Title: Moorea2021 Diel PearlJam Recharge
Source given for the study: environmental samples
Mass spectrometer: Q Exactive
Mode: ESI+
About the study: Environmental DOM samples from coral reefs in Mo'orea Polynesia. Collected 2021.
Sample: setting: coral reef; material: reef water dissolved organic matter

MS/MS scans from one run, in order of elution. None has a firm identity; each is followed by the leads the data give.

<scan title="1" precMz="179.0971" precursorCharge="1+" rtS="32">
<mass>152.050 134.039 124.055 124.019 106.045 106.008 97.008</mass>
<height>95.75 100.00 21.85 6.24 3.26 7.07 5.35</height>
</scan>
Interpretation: Losses from the precursor: C2H7N to 134.039. No confident formula. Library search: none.

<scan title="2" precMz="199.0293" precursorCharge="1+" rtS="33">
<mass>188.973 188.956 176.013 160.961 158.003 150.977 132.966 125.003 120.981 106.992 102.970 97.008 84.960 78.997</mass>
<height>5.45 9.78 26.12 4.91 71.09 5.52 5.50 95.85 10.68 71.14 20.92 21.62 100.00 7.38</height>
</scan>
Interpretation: Probably not a sample metabolite as such: calcium adduct ion, CaC8H7N4+. Estimated probability 0.72.

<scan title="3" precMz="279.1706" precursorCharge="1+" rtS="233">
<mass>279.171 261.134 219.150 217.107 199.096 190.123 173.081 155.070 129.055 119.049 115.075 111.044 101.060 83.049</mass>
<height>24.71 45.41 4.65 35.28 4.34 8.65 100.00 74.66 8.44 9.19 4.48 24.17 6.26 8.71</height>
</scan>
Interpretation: Composition C15H23N2O3+; not identified further. A better scan would help confirm this.

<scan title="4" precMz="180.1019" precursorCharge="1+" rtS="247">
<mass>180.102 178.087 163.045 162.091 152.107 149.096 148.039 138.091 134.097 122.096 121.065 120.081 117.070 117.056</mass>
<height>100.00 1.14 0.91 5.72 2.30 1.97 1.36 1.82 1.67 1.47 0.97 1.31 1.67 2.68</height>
<annotation>"C10H14NO2+ (precursor)" "" "" "C10H12NO+ (loss of H2O)" "C9H14NO+ (loss of CO)" "" "" "C8H12NO+ (loss of C2H2O)" "C9H12N+ (loss of CH2O2)" "C8H12N+ (loss of C2H2O2)" "C8H9O+ (loss of C2H5NO)" "C8H10N+ (loss of C2H4O2)" "C9H9+ (loss of CH5NO2)" ""</annotation>
</scan>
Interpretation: Likely formula C10H13NO2 ([M+H]+, ion C10H14NO2+). Estimated probability 0.86.

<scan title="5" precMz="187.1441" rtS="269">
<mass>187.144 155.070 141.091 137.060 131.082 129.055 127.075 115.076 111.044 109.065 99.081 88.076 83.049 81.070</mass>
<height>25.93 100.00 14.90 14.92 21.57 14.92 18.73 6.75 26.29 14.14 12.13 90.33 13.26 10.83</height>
<annotation>"C9H19N2O2+ (precursor)" "" "C8H13O2+ (loss of CH6N2)" "" "C5H11N2O2+ (loss of C4H8)" "" "C7H11O2+ (loss of C2H8N2)" "C6H11O2+ (loss of C3H8N2)" "" "C7H9O+ (loss of C2H10N2O)" "C6H11O+ (loss of C3H8N2O)" "C4H10NO+ (loss of C5H9NO)" "C5H7O+ (loss of C4H12N2O)" "C6H9+ (loss of C3H10N2O2)"</annotation>
</scan>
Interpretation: Likely formula C9H18N2O2 ([M+H]+, ion C9H19N2O2+). Estimated probability 0.99.
Chance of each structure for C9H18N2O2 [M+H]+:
  34% N-tert-butylmorpholine-4-carboxamide, CC(C)(C)NC(=O)N1CCOCC1
  66% other

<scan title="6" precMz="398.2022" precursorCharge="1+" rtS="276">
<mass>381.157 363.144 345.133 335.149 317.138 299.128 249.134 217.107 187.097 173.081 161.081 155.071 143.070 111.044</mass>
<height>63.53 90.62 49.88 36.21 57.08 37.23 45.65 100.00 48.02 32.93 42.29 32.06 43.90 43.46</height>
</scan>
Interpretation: Likely formula C16H28O10 ([M+NH4]+, ion C16H32NO10+). Much of the strong signal is not assigned to this ion.

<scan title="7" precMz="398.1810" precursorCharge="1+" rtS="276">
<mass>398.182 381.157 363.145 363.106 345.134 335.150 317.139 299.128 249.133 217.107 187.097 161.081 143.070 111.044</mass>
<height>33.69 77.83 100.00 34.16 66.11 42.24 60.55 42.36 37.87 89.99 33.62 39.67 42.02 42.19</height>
<annotation>"C19H28NO8+ (precursor)" "" "C19H23O7+ (loss of H2O + NH3)" "" "C19H21O6+ (loss of 2 H2O + NH3)" "C18H23O6+ (loss of CH5NO2)" "C18H21O5+ (loss of CH7NO3)" "C18H19O4+ (loss of CH9NO4)" "C11H21O6+ (loss of C8H7NO2)" "C10H17O5+ (loss of C9H11NO3)" "C9H15O4+" "C7H13O4+" "C7H11O3+" "C6H7O2+"</annotation>
</scan>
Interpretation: Likely formula C19H24O8 ([M+NH4]+, ion C19H28NO8+). A better scan would help confirm this. Estimated probability 0.88.

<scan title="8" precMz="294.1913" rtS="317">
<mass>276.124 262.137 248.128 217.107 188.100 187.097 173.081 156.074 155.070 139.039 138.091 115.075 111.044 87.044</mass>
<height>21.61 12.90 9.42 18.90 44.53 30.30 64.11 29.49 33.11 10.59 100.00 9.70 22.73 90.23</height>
<annotation>"" "" "" "C10H17O5+ (loss of C3H11NO)" "" "" "" "" "C8H11O3+ (loss of C5H17NO3)" "C7H7O3+ (loss of C6H21NO3)" "" "C6H11O2+ (loss of C7H17NO4)" "C6H7O2+ (loss of C7H21NO4)" "C4H7O2+"</annotation>
</scan>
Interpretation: Ion formula probably C13H28NO6+. A better scan would help confirm this. Estimated probability 0.85.

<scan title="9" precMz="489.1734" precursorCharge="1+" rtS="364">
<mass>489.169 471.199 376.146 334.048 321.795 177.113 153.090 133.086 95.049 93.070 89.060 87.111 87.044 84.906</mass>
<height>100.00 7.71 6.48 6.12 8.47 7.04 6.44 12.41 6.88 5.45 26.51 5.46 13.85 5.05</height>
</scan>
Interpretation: Low-mass fragments fit 133.086 C6H13O3+, 95.049 C6H7O+, 93.070 C7H9+, 89.060 C4H9O2+, 87.044 C4H7O2+. No confident formula. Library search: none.

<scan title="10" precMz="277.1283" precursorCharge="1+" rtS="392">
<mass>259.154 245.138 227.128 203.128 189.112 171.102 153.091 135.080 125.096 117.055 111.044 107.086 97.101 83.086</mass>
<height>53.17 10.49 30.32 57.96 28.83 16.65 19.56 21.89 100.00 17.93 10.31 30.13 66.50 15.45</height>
<annotation>"" "" "" "C10H19O4+ (loss of C2H2O3)" "C9H17O4+ (loss of C3H4O3)" "C9H15O3+ (loss of C3H6O4)" "C9H13O2+ (loss of C3H8O5)" "C9H11O+ (loss of C3H10O6)" "C8H13O+ (loss of C4H8O6)" "C5H9O3+ (loss of C7H12O4)" "C6H7O2+ (loss of C6H14O5)" "C8H11+ (loss of C4H10O7)" "C7H13+ (loss of C5H8O7)" "C6H11+ (loss of C6H10O7)"</annotation>
</scan>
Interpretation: Likely formula C12H20O7 ([M+H]+, ion C12H21O7+). Estimated probability 0.85.

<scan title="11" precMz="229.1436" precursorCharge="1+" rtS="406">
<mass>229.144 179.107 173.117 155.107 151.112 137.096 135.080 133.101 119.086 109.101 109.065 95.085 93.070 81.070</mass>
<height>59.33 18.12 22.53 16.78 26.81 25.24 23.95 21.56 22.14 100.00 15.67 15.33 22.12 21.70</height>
<annotation>"C12H21O4+ (precursor)" "C11H15O2+ (loss of CH6O2)" "C9H17O3+ (loss of C3H4O)" "C9H15O2+ (loss of C3H6O2)" "C10H15O+ (loss of C2H6O3)" "C9H13O+ (loss of C3H8O3)" "C9H11O+ (loss of C3H10O3)" "C10H13+ (loss of C2H8O4)" "C9H11+ (loss of C3H10O4)" "C8H13+ (loss of C4H8O4)" "C7H9O+ (loss of C5H12O3)" "C7H11+ (loss of C5H10O4)" "C7H9+ (loss of C5H12O4)" "C6H9+ (loss of C6H12O4)"</annotation>
</scan>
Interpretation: Likely formula C12H20O4 ([M+H]+, ion C12H21O4+). Estimated probability 0.79.

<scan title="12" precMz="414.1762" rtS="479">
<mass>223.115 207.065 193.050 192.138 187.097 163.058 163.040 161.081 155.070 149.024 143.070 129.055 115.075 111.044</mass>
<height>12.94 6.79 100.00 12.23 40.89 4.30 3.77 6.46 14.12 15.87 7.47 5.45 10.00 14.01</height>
<annotation>"" "C11H11O4+" "C10H9O4+" "C12H18NO+" "C9H15O4+" "" "" "C7H13O4+" "C8H11O3+" "C8H5O3+" "C7H11O3+" "C6H9O3+" "C6H11O2+" "C6H7O2+"</annotation>
</scan>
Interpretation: Likely formula C19H24O9 ([M+NH4]+, ion C19H28NO9+). Estimated probability 0.78.

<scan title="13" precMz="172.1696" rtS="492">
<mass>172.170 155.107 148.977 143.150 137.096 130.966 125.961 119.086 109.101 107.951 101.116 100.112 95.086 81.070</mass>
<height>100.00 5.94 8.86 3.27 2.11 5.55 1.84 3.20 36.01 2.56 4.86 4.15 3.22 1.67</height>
<annotation>"C10H22NO+ (precursor)" "" "" "" "" "" "" "" "C8H13+ (loss of C2H9NO)" "" "" "C6H14N+ (loss of C4H8O)" "C7H11+ (loss of C3H11NO)" "C6H9+ (loss of C4H13NO)"</annotation>
</scan>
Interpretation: Likely formula C10H21NO ([M+H]+, ion C10H22NO+). Estimated probability 0.87.

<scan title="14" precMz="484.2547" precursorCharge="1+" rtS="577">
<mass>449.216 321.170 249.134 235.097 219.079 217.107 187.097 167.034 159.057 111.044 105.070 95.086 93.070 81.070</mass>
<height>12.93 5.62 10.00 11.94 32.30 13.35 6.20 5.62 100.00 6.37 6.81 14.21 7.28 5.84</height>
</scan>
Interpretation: Composition C24H38NO9+; not identified further. A better scan would help confirm this. Much of the strong signal is not assigned to this ion.

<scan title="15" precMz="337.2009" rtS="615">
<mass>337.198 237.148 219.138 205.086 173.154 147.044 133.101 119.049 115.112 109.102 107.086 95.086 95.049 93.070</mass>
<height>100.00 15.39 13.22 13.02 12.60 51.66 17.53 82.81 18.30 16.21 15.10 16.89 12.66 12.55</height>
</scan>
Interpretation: Candidate ion formulas, none certain: C19H29O5+ (96% of fragment height). Assuming C19H29O5+: fragments: 237.148 C14H21O3+, 219.138 C14H19O2+, 205.086 C12H13O3+, 173.154 C10H21O2+, 147.044 C9H7O2+, 133.101 C10H13+, 119.049 C8H7O+, 115.112 C7H15O+, 109.102 C8H13+, 107.086 C8H11+, 95.086 C7H11+, 95.049 C6H7O+, 93.070 C7H9+. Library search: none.

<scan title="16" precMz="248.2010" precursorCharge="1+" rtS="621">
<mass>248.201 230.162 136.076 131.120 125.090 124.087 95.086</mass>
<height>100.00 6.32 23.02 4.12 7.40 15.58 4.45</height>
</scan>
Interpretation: Ion formula probably C16H26NO+.

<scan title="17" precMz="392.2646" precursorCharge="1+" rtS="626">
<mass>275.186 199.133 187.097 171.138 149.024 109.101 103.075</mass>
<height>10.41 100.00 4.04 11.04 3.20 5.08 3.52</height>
<annotation>"C14H27O5+ (loss of C5H11NO2)" "C11H19O3+ (loss of C8H19NO4)" "C9H15O4+" "C10H19O2+" "" "C8H13+" ""</annotation>
</scan>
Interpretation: Ion formula probably C19H38NO7+. A better scan would help confirm this. Estimated probability 0.83.

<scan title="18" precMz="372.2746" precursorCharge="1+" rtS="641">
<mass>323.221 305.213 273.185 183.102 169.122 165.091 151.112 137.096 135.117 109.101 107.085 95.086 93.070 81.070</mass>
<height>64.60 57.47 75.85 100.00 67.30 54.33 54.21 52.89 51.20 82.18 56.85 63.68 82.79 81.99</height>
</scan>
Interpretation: Candidate ion formulas, none certain: C20H38NO5+ (91% of fragment height). Assuming C20H38NO5+: fragments: 323.221 C19H31O4+, 273.185 C18H25O2+, 183.102 C10H15O3+, 169.122 C10H17O2+, 165.091 C10H13O2+, 151.112 C10H15O+, 137.096 C9H13O+, 135.117 C10H15+, 109.101 C8H13+, 107.085 C8H11+, 95.086 C7H11+, 93.070 C7H9+, 81.070 C6H9+. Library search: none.
